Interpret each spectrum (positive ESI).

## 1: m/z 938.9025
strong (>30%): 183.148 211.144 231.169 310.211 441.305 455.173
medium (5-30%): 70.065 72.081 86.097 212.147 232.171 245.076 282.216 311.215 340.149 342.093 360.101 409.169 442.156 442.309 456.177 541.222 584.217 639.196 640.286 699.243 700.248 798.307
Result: Low-mass fragments fit 86.097 C5H12N+, 72.081 C4H10N+, 70.065 C4H8N+. RT = 4.3 min

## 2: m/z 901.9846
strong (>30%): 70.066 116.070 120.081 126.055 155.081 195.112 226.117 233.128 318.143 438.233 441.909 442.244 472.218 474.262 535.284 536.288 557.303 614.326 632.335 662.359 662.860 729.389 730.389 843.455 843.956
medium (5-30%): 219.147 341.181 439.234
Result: Low-mass fragments fit 120.081 C8H10N+, 116.070 C5H10NO2+, 70.066 C4H8N+. Possible markers: 120.081 (phenylalanine immonium), 70.066 (proline immonium). RT = 4.3 min

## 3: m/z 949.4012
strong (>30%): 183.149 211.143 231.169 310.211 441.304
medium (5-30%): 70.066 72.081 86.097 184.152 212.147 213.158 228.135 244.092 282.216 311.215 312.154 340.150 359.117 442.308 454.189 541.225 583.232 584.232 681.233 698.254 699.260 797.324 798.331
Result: Low-mass fragments fit 86.097 C5H12N+, 72.081 C4H10N+, 70.066 C4H8N+. RT = 4.3 min

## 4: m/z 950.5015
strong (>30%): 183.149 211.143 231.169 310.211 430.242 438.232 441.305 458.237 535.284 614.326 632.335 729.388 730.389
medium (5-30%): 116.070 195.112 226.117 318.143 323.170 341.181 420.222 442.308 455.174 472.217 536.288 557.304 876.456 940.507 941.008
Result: Low-mass fragments fit 116.070 C5H10NO2+. RT = 4.3 min

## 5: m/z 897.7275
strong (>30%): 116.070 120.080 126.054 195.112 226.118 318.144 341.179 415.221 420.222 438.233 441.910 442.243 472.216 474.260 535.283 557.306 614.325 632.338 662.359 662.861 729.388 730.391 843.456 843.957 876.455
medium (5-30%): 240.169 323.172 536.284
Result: Low-mass fragments fit 116.070 C5H10NO2+. RT = 4.3 min

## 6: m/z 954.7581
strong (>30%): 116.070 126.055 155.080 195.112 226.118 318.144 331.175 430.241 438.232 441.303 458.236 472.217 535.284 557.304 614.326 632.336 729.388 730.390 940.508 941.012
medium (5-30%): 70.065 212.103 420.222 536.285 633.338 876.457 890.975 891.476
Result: Low-mass fragments fit 116.070 C5H10NO2+, 70.065 C4H8N+. Possible markers: 70.065 (proline immonium). RT = 4.3 min

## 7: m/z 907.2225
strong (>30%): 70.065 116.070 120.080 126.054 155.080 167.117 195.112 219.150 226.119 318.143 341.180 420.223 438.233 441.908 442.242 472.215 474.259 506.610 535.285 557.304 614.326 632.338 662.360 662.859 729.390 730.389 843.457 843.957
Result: Low-mass fragments fit 116.070 C5H10NO2+, 70.065 C4H8N+. Possible markers: 70.065 (proline immonium). RT = 4.3 min

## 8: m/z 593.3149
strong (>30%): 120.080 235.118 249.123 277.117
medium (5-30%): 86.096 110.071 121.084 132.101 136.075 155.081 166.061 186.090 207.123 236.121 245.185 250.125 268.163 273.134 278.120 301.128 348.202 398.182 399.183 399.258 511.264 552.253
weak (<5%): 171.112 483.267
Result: Low-mass fragments fit 120.080 C8H10N+, 86.096 C5H12N+. Possible markers: 120.080 (phenylalanine immonium), 86.096 (leucine or isoleucine immonium). RT = 4.3 min

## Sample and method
Sample origin: Homo sapiens
Acquired on: maXis
Extract: methanol
Treatment: before tooth brushing
Material: saliva
Time: time point 8
Dataset: SEED - Saliva Metabolomics
